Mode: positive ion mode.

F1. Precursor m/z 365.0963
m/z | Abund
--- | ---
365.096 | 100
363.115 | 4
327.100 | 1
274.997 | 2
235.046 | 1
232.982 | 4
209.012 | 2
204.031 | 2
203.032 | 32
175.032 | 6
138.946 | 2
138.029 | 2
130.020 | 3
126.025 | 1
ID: Tentative composition C20H17N2O3S+. RT 0.3 min.

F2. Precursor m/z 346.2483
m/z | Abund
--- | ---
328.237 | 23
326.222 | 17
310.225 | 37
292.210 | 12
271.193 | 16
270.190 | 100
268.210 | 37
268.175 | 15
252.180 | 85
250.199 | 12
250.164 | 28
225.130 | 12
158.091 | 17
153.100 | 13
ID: Mass differences fit H2O to 328.237. No confident formula. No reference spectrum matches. RT 2.9 min.

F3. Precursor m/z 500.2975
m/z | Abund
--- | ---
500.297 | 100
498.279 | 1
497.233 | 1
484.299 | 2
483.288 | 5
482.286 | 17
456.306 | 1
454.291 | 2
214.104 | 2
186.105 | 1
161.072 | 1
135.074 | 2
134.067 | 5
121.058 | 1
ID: Mass differences fit H2O to 482.286, CH2O2 to 454.291. No confident formula. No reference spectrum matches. RT 3.0 min.

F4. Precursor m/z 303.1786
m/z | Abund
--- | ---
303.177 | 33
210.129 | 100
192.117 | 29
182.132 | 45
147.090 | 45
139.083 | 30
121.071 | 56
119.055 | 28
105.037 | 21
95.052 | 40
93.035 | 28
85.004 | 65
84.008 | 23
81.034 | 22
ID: Fragments with one fitting formula: 84.008 C3H2NO2+, 81.034 C5H5O+. No confident formula. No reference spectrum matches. RT 3.1 min.

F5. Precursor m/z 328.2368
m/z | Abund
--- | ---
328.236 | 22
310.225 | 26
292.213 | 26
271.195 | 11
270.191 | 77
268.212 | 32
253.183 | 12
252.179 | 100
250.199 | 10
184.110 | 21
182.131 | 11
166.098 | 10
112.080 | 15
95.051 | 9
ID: Mass differences fit H2O to 310.225. Fragments with one fitting formula: 166.098 C8H12N3O+. No confident formula. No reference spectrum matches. RT 3.3 min.

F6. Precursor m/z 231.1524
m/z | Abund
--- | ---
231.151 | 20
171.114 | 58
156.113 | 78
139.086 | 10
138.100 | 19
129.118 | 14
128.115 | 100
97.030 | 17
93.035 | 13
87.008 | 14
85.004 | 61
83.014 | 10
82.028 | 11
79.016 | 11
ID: No confident formula. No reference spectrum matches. RT 3.3 min.

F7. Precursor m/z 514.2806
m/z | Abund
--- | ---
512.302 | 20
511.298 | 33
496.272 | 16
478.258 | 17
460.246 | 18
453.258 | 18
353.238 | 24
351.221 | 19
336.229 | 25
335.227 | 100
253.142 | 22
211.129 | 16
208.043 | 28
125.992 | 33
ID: Mass differences fit 2 H2O to 478.258. No confident formula. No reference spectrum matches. RT 3.5 min.

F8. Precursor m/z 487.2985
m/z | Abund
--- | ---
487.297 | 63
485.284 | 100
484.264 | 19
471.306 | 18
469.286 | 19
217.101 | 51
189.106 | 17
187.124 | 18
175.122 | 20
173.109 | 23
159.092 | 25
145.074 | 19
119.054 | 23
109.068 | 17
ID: Mass differences fit H2O to 469.286. Fragments with one fitting formula: 159.092 C10H11N2+. Candidate ion formulas, none certain: C28H43N2O3S+ (score 0.12, explains 49%). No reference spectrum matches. RT 3.5 min.

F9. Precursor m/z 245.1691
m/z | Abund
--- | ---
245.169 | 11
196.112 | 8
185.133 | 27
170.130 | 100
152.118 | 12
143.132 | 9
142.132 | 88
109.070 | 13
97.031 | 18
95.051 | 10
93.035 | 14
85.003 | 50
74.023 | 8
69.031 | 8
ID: No confident formula. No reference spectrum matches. RT 3.6 min.

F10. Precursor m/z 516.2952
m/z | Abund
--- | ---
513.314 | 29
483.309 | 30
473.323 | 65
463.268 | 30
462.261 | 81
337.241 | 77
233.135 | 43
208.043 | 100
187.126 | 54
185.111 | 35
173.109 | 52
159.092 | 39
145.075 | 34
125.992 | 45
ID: No confident formula. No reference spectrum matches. RT 3.7 min.

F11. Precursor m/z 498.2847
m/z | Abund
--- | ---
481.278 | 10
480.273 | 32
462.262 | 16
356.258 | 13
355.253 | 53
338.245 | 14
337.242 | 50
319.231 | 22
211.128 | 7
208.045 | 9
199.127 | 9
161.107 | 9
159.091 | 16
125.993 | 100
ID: Mass differences fit H2O to 480.273, 2 H2O to 462.262. Fragments with one fitting formula: 161.107 C10H13N2+, 159.091 C10H11N2+. No confident formula. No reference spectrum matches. RT 3.7 min.

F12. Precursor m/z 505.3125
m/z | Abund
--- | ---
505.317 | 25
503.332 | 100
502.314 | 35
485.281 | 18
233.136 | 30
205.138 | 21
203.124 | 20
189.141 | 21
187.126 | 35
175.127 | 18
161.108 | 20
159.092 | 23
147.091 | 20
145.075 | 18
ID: Fragments with one fitting formula: 159.092 C10H11N2+. No confident formula. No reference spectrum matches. RT 3.8 min.

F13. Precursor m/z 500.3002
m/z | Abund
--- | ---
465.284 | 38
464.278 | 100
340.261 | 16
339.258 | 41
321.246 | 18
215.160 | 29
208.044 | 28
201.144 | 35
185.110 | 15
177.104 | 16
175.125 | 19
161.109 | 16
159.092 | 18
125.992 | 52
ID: Mass differences fit 2 H2O to 464.278. Fragments with one fitting formula: 159.092 C10H11N2+. No confident formula. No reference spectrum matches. RT 3.9 min.

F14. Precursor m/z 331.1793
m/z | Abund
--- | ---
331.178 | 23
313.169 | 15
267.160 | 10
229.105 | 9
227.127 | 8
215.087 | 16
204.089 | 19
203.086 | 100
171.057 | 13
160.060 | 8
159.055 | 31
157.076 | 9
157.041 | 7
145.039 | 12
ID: Mass differences fit H2O to 313.169. Fragments with one fitting formula: 157.076 C10H9N2+. No confident formula. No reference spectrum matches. RT 4.0 min.

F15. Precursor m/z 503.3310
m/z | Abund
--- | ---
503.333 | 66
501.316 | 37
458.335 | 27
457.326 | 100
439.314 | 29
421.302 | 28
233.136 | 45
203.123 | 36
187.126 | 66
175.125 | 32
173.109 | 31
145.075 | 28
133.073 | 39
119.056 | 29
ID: Mass differences fit CH2O2 + H2O to 439.314. No confident formula. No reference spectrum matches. RT 4.1 min.

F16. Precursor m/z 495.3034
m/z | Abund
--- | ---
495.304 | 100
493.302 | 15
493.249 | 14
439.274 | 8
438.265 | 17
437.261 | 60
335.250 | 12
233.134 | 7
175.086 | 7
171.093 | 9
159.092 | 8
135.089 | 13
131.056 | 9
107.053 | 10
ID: Fragments with one fitting formula: 159.092 C10H11N2+. No confident formula. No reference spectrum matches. RT 4.2 min.

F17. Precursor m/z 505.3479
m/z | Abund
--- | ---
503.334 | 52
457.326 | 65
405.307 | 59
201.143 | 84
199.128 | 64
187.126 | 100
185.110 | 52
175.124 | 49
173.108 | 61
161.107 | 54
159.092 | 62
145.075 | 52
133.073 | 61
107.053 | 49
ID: Fragments with one fitting formula: 161.107 C10H13N2+, 159.092 C10H11N2+. No confident formula. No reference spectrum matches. RT 4.2 min.

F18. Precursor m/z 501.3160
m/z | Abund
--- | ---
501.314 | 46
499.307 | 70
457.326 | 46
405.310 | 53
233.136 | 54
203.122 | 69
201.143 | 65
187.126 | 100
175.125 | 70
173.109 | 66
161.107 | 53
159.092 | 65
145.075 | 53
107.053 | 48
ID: Mass differences fit CO2 to 457.326. Fragments with one fitting formula: 161.107 C10H13N2+, 159.092 C10H11N2+. No confident formula. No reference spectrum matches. RT 4.2 min.

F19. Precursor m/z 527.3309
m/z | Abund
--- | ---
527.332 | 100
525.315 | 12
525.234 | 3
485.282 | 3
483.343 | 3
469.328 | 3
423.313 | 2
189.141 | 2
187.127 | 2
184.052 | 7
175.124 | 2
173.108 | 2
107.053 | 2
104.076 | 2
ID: Mass differences fit C3H6 to 485.282. Fragments with one fitting formula: 173.108 C11H13N2+. No confident formula. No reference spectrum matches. RT 4.2 min.

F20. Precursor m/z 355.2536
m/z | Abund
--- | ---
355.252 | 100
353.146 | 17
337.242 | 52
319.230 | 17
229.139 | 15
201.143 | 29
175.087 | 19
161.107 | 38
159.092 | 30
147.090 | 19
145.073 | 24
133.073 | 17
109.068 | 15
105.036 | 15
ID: Mass differences fit H2O to 337.242. No confident formula. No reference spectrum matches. RT 4.2 min.

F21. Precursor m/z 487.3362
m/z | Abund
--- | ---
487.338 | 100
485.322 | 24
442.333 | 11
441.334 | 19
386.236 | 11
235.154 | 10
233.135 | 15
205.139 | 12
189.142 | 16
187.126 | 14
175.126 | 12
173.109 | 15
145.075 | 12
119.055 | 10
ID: No confident formula. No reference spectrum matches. RT 4.4 min.

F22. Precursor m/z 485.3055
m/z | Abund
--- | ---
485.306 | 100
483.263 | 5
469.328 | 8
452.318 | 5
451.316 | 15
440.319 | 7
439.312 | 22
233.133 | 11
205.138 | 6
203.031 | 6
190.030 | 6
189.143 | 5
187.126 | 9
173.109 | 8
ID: Mass differences fit H2S to 451.316. No confident formula. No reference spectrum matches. RT 4.8 min.

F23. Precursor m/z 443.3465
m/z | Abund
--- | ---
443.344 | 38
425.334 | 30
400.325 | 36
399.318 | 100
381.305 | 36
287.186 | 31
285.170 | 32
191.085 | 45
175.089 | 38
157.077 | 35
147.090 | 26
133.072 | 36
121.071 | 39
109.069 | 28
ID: Mass differences fit H2O to 425.334. No confident formula. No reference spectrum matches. RT 4.8 min.

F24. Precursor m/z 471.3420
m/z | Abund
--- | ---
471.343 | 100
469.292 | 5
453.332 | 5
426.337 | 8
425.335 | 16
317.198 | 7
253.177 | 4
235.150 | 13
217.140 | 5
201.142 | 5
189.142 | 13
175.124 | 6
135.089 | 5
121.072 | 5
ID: Mass differences fit CH2O2 to 425.335. No confident formula. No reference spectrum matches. RT 5.1 min.

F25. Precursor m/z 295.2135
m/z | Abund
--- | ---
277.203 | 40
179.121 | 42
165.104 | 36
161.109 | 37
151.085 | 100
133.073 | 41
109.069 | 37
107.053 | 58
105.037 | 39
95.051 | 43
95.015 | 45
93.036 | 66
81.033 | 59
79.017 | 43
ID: Mass differences fit H2O to 277.203. Fragments with one fitting formula: 81.033 C5H5O+, 79.017 C5H3O+. No confident formula. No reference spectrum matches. RT 5.2 min.

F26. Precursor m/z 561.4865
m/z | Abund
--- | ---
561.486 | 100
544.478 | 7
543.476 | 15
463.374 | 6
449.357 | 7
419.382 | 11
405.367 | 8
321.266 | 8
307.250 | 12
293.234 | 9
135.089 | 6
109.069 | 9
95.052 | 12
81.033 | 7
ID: Fragments with one fitting formula: 81.033 C5H5O+. No confident formula. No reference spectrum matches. RT 5.3 min.

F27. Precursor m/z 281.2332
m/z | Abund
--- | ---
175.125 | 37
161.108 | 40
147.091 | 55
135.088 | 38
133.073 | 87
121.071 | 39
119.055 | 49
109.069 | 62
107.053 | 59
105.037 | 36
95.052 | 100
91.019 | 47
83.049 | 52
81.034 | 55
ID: Fragments with one fitting formula: 81.034 C5H5O+. No confident formula. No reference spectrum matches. RT 5.3 min.

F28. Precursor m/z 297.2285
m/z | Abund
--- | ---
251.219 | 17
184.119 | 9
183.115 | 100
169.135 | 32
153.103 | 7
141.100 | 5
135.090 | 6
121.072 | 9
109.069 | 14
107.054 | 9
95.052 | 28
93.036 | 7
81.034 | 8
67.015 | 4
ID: Fragments with one fitting formula: 153.103 C8H13N2O+, 81.034 C5H5O+. No confident formula. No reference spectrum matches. RT 5.4 min.

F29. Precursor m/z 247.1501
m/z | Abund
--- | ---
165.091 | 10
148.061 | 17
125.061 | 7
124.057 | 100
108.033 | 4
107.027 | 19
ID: No confident formula. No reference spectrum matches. RT 6.2 min.

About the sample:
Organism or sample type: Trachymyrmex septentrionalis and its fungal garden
Acquired on: impact HD
Study design: Extracts of Trachymyrmex septentrionalis fungus gardens were collected on sampling trips in New Jersey (2017) and North Carolina (2019) and profiled by LC-MS/MS. The design is observational, comparing sampling region and garden chamber, with blanks, QC and standards included.
Material: fungus garden
Latitude and longitude as deposited: 34.92 N, 79.35 W
Extract: dichloromethane:methanol 2:1
Chamber: top
Title: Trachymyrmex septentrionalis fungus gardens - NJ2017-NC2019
